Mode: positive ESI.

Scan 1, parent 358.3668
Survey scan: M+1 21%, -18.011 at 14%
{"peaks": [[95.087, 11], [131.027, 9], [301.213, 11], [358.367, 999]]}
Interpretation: Composition C22H48NO2+; not identified further. This scan alone may not settle the call. It comes off at 6.7 min. Collision energy 25.

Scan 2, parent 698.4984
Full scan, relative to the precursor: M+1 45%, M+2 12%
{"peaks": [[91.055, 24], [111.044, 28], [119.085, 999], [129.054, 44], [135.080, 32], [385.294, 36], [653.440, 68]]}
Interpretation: Ranked ion formulas (unconfirmed): C42H68NO7+, score 0.88. If right, neutral C42H67NO7, [M+H]+. If C42H68NO7+: fragment formulas: 653.440 C40H61O7+, 129.054 C6H9O3+, 119.085 C9H11+. It comes off at 6.7 min. Collision energy 25.

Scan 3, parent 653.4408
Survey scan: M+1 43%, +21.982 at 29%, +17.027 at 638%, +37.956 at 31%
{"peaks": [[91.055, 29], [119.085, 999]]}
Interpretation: Ion formula probably C40H61O7+. This ion alone may not settle the call. It comes off at 6.7 min. Collision energy 25.
Fragment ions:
- 119.085 C9H11+

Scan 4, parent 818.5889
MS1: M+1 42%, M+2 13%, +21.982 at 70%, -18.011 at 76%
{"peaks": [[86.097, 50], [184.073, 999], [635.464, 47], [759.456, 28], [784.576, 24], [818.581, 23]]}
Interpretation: Probably PC 36:2;O2, C44H84NO10P, as [M+H]+. It comes off at 6.7 min. Collision energy 25.
Fragment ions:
- 86.097 C5H12N+
- 184.073 C5H15NO4P+
- 635.464 C34H68O8P+

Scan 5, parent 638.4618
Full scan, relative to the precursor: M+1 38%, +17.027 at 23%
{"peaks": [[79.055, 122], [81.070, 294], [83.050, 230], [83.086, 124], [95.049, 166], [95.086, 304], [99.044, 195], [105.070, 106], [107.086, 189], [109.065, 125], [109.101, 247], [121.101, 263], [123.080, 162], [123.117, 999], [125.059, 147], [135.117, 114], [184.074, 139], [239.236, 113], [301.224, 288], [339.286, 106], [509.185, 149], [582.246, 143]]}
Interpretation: Ion formula probably C36H64NO8+. This scan alone may not settle the call. It comes off at 6.7 min. Collision energy 25.
Fragment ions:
- 79.055 C6H7+
- 81.070 C6H9+
- 83.050 C5H7O+
- 83.086 C6H11+
- 95.049 C6H7O+
- 95.086 C7H11+
- 99.044 C5H7O2+
- 105.070 C8H9+
- 107.086 C8H11+
- 109.065 C7H9O+
- 109.101 C8H13+
- 121.101 C9H13+
- 123.080 C8H11O+
- 123.117 C9H15+
- 135.117 C10H15+
- 184.074 C9H12O4+•

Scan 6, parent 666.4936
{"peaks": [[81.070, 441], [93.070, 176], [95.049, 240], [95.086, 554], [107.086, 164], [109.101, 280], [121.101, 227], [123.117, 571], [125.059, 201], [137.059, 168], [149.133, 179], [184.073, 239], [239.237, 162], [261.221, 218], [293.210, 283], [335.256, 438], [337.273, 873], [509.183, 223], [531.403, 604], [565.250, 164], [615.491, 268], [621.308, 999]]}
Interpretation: Fragments with one fitting formula: 149.133 C11H17+, 123.117 C9H15+, 121.101 C9H13+, 109.101 C8H13+, 107.086 C8H11+, 95.086 C7H11+, 93.070 C7H9+, 81.070 C6H9+. The spectrum may be mixed. It comes off at 6.7 min. Collision energy 25.

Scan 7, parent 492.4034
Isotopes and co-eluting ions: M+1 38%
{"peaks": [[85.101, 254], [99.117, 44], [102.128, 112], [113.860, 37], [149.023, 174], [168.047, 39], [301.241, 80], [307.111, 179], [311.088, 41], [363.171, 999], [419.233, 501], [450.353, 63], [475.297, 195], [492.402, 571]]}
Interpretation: Fragments with one fitting formula: 102.128 C6H16N+, 85.101 C6H13+. It comes off at 6.7 min. Collision energy 25.

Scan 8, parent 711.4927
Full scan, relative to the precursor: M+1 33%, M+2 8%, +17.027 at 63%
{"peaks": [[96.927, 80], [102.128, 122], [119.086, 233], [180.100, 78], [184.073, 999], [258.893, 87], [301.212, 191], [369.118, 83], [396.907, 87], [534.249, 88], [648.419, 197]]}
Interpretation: Fragments with one fitting formula: 119.086 C9H11+, 102.128 C6H16N+. It comes off at 6.7 min. Collision energy 25.

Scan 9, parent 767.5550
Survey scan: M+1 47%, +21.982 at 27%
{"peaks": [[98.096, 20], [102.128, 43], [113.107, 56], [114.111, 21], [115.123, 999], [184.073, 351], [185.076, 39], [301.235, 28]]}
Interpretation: Fragments with one fitting formula: 115.123 C6H15N2+, 113.107 C6H13N2+. It comes off at 6.7 min. Collision energy 25.

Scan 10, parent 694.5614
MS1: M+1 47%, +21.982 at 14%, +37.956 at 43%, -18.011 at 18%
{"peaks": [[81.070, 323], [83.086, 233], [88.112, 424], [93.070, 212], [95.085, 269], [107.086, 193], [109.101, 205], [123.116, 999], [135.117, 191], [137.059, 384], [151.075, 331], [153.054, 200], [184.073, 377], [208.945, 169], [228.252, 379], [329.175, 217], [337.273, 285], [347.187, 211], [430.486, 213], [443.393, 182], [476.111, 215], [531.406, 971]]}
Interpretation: Fragments with one fitting formula: 135.117 C10H15+, 123.116 C9H15+, 109.101 C8H13+, 107.086 C8H11+, 95.085 C7H11+, 93.070 C7H9+, 88.112 C5H14N+, 83.086 C6H11+, 81.070 C6H9+. It comes off at 6.7 min. Collision energy 25.

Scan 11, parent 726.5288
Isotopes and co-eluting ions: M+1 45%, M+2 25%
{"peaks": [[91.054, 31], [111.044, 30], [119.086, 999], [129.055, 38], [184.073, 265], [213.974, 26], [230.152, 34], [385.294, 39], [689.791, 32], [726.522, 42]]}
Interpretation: Fragments with one fitting formula: 119.086 C9H11+. Ranked ion formulas (unconfirmed): C44H72NO7+, score 0.74. If right, neutral C44H71NO7, [M+H]+. It comes off at 6.7 min. Collision energy 25.

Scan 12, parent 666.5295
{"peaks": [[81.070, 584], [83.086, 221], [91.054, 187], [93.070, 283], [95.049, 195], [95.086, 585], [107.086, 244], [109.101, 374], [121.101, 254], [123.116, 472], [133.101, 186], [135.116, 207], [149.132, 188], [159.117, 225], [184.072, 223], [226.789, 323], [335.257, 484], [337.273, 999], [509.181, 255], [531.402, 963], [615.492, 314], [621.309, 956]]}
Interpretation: Fragments with one fitting formula: 159.117 C12H15+, 149.132 C11H17+, 133.101 C10H13+, 123.116 C9H15+, 121.101 C9H13+, 109.101 C8H13+, 107.086 C8H11+, 95.086 C7H11+, 95.049 C6H7O+, 93.070 C7H9+, 91.054 C7H7+, 83.086 C6H11+, 81.070 C6H9+. Often a marker: 91.054 (benzyl or tropylium); isomers are possible. The spectrum may be mixed. It comes off at 6.7 min. Collision energy 25.

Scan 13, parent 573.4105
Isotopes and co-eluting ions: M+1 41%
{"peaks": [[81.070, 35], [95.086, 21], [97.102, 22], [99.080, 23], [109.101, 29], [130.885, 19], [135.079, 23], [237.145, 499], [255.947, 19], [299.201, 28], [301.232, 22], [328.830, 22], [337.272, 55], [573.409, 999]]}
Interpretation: Fragments with one fitting formula: 109.101 C8H13+, 81.070 C6H9+. It comes off at 6.7 min. Collision energy 25.

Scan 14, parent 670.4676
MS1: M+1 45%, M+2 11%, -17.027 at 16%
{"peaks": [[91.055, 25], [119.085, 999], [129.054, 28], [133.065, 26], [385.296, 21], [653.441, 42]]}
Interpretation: Ion formula probably C40H64NO7+. It comes off at 6.8 min. Collision energy 25.
Fragment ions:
- 119.085 C9H11+
- 653.441 C40H61O7+ (NH3 lost)

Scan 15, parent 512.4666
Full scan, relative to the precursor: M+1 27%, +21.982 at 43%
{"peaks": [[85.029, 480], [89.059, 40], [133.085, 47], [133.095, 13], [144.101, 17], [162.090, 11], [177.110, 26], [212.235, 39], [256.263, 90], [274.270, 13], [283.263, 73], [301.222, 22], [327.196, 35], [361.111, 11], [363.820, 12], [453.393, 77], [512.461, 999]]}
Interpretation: Ranked ion formulas (unconfirmed): C31H62NO4+, score 0.89. If right, neutral C31H61NO4, [M+H]+. If C31H62NO4+: assigned ions: 453.393 C28H53O4+, 283.263 C18H35O2+, 256.263 C16H34NO+, 85.029 C4H5O2+. It comes off at 6.8 min. Collision energy 25.

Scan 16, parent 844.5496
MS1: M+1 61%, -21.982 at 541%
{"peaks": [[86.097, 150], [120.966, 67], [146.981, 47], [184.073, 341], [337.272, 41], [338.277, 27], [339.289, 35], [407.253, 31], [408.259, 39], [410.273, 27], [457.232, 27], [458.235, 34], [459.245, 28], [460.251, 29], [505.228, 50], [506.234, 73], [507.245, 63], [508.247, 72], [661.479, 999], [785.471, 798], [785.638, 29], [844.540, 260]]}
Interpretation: Probably PC 38:6;O, C46H80NO9P, as [M+Na]+. It comes off at 6.8 min. Collision energy 25.
Fragment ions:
- 86.097 C5H12N+
- 146.981 C2H5NaO4P+
- 337.272 C19H38NaO3+
- 508.247 C26H39NO7P+
- 785.471 C43H71NaO9P+ (C3H9N lost)
- 844.540 C46H80NNaO9P+ precursor

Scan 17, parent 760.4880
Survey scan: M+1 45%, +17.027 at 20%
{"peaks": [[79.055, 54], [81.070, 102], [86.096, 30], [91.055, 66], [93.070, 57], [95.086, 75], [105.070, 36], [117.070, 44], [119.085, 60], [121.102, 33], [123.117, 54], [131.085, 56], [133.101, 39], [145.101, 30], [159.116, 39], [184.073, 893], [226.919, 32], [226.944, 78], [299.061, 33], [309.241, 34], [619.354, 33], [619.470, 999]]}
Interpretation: Composition C43H71NO8P+; not identified further. It comes off at 6.8 min. Collision energy 25.

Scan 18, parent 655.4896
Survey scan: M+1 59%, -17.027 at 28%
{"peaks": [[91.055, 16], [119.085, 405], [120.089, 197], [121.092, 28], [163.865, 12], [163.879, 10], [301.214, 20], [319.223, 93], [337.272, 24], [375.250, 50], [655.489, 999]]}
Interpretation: Ion formula probably C36H67N2O8+. This ion alone may not settle the call. It comes off at 6.8 min. Collision energy 25.
Fragment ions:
- 119.085 C9H11+
- 301.214 C15H29N2O4+
- 319.223 C15H31N2O5+
- 375.250 C18H35N2O6+
- 655.489 C36H67N2O8+ precursor

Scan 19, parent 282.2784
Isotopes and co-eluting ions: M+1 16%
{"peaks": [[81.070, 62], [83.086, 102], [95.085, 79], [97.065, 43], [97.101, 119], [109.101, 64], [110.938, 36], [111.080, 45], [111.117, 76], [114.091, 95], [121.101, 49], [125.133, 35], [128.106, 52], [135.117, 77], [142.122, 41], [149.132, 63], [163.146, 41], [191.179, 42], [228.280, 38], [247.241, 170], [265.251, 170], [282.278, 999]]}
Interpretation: Composition C18H36NO+; not identified further. It comes off at 6.8 min. Collision energy 25.
Fragment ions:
- 81.070 C6H9+
- 83.086 C6H11+
- 95.085 C7H11+
- 97.065 C6H9O+
- 97.101 C7H13+
- 109.101 C8H13+
- 111.080 C7H11O+
- 111.117 C8H15+
- 114.091 C6H12NO+
- 121.101 C9H13+
- 125.133 C9H17+
- 135.117 C10H15+
- 142.122 C8H16NO+
- 149.132 C11H17+
- 282.278 C18H36NO+ precursor

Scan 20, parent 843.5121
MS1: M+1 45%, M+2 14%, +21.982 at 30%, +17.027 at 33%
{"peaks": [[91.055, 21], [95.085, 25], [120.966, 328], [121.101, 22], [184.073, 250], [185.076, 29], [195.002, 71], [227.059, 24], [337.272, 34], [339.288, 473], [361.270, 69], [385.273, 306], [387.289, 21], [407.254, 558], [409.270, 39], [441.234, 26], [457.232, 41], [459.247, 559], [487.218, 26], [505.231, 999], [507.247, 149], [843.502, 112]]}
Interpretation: Ion formula probably C46H77NaO10P+. It comes off at 6.8 min. Collision energy 25.
Fragment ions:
- 184.073 C9H12O4+•
- 339.288 C19H40NaO3+
- 407.254 C18H41NaO6P+
- 505.231 C25H39NaO7P+
- 507.247 C25H41NaO7P+

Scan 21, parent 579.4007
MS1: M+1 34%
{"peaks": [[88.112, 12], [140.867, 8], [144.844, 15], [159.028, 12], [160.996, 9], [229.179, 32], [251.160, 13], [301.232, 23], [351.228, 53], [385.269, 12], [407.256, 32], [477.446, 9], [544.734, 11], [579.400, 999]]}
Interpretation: Composition C35H56NaO5+; not identified further. This ion alone may not settle the call. It comes off at 6.8 min. Collision energy 25.

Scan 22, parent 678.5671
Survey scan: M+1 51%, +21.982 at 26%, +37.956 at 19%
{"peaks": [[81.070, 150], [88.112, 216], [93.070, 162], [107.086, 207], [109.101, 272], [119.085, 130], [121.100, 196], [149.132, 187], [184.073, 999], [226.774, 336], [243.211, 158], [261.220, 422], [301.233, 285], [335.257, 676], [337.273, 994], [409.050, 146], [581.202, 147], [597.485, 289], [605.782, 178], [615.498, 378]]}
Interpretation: Fragments with one fitting formula: 149.132 C11H17+, 119.085 C9H11+, 109.101 C8H13+, 107.086 C8H11+, 93.070 C7H9+, 88.112 C5H14N+, 81.070 C6H9+. It comes off at 6.8 min. Collision energy 25.

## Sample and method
Acquired on: Thermo Q Exactive Plus Orbitrap
Study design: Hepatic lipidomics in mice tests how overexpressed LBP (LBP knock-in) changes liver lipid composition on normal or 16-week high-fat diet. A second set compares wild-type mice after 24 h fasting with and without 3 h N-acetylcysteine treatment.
Method: positive mode, reversed phase C18
Run type: pooled QC
Sample: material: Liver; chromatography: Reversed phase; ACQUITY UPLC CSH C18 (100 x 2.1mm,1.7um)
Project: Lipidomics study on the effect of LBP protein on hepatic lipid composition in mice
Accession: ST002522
